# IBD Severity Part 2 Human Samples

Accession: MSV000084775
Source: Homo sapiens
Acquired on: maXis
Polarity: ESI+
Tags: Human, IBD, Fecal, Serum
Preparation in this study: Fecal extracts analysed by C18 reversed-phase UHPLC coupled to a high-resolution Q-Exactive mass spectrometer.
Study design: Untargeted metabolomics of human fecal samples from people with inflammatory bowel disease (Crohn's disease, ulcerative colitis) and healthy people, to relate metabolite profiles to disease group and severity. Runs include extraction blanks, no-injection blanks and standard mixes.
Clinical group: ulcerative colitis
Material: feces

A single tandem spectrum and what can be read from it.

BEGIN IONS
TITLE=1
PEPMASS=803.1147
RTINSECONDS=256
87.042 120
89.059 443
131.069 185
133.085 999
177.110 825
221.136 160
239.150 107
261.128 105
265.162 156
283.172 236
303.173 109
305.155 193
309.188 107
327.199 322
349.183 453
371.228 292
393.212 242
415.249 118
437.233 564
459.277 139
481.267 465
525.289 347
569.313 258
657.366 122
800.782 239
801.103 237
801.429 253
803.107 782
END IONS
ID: By mass alone: 89.059 C4H9O2+, 87.042 C4H7O2+.
